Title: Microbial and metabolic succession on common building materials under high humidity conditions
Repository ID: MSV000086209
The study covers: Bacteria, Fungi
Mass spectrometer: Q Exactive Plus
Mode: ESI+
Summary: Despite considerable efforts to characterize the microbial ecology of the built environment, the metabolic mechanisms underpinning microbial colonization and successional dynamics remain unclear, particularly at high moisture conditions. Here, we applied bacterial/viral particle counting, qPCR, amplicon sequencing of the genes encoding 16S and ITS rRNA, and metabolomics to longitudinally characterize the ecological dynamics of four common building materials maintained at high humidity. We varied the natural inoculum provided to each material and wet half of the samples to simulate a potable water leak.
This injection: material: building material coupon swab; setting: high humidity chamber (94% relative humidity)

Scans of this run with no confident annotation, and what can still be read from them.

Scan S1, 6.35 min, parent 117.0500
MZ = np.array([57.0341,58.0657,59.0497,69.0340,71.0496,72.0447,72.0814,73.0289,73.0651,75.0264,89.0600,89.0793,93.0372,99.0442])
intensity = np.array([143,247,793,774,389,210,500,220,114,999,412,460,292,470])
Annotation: Low-mass fragments fit 58.0657 C3H8N+.

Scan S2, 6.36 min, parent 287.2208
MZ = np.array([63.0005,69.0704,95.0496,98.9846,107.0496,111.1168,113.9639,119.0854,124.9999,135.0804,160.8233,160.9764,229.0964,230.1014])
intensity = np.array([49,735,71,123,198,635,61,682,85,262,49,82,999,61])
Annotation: Tentative composition C16H31O4+. (p = 0.72).
Peak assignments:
- 69.0704 C5H9+
- 95.0496 C6H7O+
- 107.0496 C7H7O+
- 111.1168 C8H15+
- 119.0854 C9H11+
- 135.0804 C9H11O+

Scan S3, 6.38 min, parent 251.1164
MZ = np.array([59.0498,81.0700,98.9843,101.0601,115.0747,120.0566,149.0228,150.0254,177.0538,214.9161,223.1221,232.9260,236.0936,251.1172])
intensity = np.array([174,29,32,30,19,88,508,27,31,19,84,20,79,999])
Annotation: Neutral losses: CO to 223.1221. Low-mass fragments fit 101.0601 C5H9O2+, 81.0700 C6H9+, 59.0498 C3H7O+.

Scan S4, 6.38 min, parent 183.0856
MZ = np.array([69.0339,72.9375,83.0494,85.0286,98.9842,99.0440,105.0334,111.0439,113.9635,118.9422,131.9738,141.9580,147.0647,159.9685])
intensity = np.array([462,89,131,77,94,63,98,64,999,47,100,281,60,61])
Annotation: Composition C6H15O6+; not identified further. Some main peaks are unassigned, so the spectrum may be mixed.

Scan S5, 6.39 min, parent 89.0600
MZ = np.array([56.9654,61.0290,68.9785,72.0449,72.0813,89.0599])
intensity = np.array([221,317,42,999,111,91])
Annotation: Neutral losses: C2H4 to 61.0290. Low-mass fragments fit 61.0290 C2H5O2+.

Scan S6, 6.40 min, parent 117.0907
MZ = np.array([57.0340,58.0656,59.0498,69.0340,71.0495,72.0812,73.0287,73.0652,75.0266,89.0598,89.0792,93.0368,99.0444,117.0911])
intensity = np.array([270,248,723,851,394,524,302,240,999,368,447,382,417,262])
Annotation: Composition C6H13O2+; not identified further. (p = 0.97).
Peak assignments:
- 57.0340 C3H5O+ loss of C3H8O
- 59.0498 C3H7O+ loss of C3H6O
- 69.0340 C4H5O+ loss of C2H8O
- 71.0495 C4H7O+ loss of C2H6O
- 73.0287 C3H5O2+ loss of C3H8
- 73.0652 C4H9O+ loss of C2H4O
- 89.0598 C4H9O2+ loss of C2H4
- 117.0911 C6H13O2+ (precursor)

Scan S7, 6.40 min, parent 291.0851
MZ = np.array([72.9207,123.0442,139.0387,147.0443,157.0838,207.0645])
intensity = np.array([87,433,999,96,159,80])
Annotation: Likely epicatechin, Oc1cc(O)c2c(c1)OC(c1ccc(O)c(O)c1)C(O)C2 (C15H14O6, [M+H]+). Class: Flavonoids. (p = 0.81).
Candidates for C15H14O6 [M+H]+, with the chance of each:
- epicatechin, Oc1cc(O)c2c(c1)OC(c1ccc(O)c(O)c1)C(O)C2 (0.81)
- not listed (0.19)
Peak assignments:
- 123.0442 C7H7O2+
- 139.0387 C7H7O3+
- 147.0443 C9H7O2+
- 207.0645 C11H11O4+ loss of C4H4O2

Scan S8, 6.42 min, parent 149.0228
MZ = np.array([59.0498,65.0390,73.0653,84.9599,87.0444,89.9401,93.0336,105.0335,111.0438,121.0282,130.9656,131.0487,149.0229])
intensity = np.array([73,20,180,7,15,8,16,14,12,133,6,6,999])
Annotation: Composition C8H5O3+; not identified further. This scan alone may not settle the call.

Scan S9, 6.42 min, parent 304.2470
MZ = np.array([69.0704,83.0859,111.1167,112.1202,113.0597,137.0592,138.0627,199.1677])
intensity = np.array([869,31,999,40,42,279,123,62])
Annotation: Likely 2,2,4-Trimethyl-1,3-pentadienol diisobutyrate, CC(C)C(=O)OCC(C)(C)C(OC(=O)C(C)C)C(C)C (C16H30O4, [M+NH4]+). Class: Carboxylic acids and derivatives. (p = 0.89).
Candidates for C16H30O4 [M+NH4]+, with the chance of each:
- 2,2,4-Trimethyl-1,3-pentadienol diisobutyrate, CC(C)C(=O)OCC(C)(C)C(OC(=O)C(C)C)C(C)C (0.89)
- not listed (0.11)
Peak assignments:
- 69.0704 C5H9+
- 111.1167 C8H15+
- 113.0597 C6H9O2+
- 137.0592 C8H9O2+

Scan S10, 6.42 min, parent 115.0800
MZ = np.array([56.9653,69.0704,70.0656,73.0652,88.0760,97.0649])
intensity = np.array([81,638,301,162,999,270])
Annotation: Not annotated.

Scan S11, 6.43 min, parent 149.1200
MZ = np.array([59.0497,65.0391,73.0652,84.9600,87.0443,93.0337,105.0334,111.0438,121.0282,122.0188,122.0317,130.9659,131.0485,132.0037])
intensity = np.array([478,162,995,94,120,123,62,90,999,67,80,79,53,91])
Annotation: No annotation.

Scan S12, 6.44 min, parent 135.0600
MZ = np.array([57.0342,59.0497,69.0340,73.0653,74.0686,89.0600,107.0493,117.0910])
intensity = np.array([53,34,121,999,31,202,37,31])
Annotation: Low-mass fragments fit 73.0653 C4H9O+.

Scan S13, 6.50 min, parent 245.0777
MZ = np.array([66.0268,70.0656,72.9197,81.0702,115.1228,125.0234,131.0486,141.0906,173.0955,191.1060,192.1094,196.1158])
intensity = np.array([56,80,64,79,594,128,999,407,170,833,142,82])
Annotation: Tentative composition C12H14NaO4+. (p = 0.57).
Peak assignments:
- 81.0702 C6H9+
- 125.0234 C6H5O3+
- 131.0486 C9H7O+
- 141.0906 C8H13O2+

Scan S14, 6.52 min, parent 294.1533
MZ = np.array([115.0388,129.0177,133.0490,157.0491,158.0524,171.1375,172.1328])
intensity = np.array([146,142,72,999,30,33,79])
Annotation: Likely Triethyl citrate, CCOC(=O)CC(O)(CC(=O)OCC)C(=O)OCC (C12H20O7, [M+NH4]+). Class: Carboxylic acids and derivatives. (p = 0.87).
Candidates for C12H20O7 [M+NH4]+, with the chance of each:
- Triethyl citrate, CCOC(=O)CC(O)(CC(=O)OCC)C(=O)OCC (0.87)
- not listed (0.13)
Peak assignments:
- 115.0388 C5H7O3+
- 129.0177 C5H5O4+
- 133.0490 C5H9O4+
- 157.0491 C7H9O4+
- 172.1328 C9H18NO2+

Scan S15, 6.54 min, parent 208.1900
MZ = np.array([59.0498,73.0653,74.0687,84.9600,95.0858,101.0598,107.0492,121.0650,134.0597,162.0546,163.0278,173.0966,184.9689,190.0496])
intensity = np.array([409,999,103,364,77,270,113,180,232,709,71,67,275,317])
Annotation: Likely formula C10H22O3 ([M+NH4]+, ion C10H26NO3+). Some main peaks are unassigned, so the spectrum may be mixed.

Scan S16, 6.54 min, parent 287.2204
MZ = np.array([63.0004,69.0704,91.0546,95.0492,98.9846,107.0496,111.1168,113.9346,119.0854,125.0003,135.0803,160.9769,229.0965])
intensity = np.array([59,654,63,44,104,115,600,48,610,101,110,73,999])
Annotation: Tentative composition C16H31O4+. (p = 0.72).
Peak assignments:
- 69.0704 C5H9+
- 91.0546 C7H7+
- 95.0492 C6H7O+
- 107.0496 C7H7O+
- 111.1168 C8H15+
- 119.0854 C9H11+
- 135.0803 C9H11O+

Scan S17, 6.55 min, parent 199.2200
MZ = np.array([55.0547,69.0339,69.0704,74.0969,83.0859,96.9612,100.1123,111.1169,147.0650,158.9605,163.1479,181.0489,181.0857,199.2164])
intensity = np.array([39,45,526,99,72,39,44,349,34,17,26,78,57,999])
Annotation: Unassigned.

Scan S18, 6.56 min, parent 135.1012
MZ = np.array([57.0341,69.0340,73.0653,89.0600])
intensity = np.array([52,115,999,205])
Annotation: Likely 2-(2-Ethoxyethoxy)ethanol, CCOCCOCCO (C6H14O3, [M+H]+). Class: Organooxygen compounds. (p = 0.77).
Candidates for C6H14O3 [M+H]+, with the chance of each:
- 2-(2-Ethoxyethoxy)ethanol, CCOCCOCCO (0.77)
- not listed (0.23)
Peak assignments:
- 57.0341 C3H5O+ loss of C3H10O2
- 69.0340 C4H5O+ loss of C2H10O2
- 73.0653 C4H9O+ (*CCOCC)
- 89.0600 C4H9O2+ loss of C2H6O

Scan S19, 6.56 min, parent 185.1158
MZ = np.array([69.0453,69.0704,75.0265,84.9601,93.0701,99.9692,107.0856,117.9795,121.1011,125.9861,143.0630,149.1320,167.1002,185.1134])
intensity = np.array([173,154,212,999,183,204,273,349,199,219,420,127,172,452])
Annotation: Composition C10H17O3+; not identified further. This scan alone may not settle the call. Some main peaks are unassigned, so the spectrum may be mixed.

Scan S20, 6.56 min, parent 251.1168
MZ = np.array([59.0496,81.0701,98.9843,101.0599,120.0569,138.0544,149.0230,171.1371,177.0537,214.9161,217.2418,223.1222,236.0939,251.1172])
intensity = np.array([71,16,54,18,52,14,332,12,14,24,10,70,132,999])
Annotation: Tentative composition C16H15N2O+. This ion alone may not settle the call.

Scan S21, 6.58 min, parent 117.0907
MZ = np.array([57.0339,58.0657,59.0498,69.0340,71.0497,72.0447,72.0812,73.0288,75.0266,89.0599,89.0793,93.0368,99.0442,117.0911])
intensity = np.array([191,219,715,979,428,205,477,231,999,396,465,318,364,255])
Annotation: Composition C6H13O2+; not identified further.

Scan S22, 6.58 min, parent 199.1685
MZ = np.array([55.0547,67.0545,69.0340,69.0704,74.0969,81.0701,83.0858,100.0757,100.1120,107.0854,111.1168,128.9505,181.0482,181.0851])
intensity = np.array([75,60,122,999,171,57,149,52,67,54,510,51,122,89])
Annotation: Likely formula C12H22O2 ([M+H]+, ion C12H23O2+). (p = 0.87).
Peak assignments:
- 55.0547 C4H7+
- 67.0545 C5H7+
- 69.0340 C4H5O+
- 69.0704 C5H9+
- 81.0701 C6H9+
- 83.0858 C6H11+
- 107.0854 C8H11+ loss of C4H12O2
- 111.1168 C8H15+ loss of C4H8O2

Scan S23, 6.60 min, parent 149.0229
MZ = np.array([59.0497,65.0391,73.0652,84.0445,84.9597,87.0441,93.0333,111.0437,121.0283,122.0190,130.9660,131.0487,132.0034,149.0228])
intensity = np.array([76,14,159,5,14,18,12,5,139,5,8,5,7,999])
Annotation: Composition C8H5O3+; not identified further. This scan alone may not settle the call.

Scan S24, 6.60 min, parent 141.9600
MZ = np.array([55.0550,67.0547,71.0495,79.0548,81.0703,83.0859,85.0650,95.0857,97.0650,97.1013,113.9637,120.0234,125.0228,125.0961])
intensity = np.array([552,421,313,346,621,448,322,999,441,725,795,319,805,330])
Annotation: Unknown.

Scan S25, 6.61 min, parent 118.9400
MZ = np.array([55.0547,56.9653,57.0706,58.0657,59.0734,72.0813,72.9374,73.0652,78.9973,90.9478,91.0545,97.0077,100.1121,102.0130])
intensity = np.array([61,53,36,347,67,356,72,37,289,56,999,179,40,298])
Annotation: Unknown.

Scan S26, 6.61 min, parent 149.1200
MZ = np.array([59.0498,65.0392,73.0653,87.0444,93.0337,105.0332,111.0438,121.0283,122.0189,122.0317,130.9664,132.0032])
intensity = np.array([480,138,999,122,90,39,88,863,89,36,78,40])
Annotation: Not annotated.

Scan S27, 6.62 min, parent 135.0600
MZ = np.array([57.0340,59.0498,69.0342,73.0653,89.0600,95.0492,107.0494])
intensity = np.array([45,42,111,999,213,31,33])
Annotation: Low-mass fragments fit 73.0653 C4H9O+.

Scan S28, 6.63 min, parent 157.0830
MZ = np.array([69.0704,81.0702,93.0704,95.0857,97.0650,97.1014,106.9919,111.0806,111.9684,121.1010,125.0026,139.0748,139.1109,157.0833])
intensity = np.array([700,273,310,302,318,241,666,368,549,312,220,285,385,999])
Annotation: Tentative composition C6H14NaO3+. This ion alone may not settle the call. Some main peaks are unassigned, so the spectrum may be mixed.

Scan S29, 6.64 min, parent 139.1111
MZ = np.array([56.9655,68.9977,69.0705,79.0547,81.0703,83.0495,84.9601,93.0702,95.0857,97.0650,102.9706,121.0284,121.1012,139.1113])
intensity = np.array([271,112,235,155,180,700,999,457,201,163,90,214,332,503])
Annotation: Composition C9H15O+; not identified further. (p = 1.00).
Candidates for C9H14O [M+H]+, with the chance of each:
- Trans,cis-2,6-Nonadienal, CCC=CCCC=CC=O (0.14)
- 7-methyloct-6-en-1-yn-3-ol, C#CC(O)CCC=C(C)C (0.05)
- CC(C)C1C=CC(=O)CC1 (0.05)
- not listed (0.76)
Peak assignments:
- 69.0705 C5H9+ loss of C4H6O
- 79.0547 C6H7+ loss of C3H8O
- 81.0703 C6H9+ loss of C3H6O
- 83.0495 C5H7O+ loss of C4H8
- 93.0702 C7H9+ loss of C2H6O
- 95.0857 C7H11+ loss of C2H4O
- 97.0650 C6H9O+ loss of C3H6
- 121.1012 C9H13+ loss of H2O
- 139.1113 C9H15O+ (precursor)
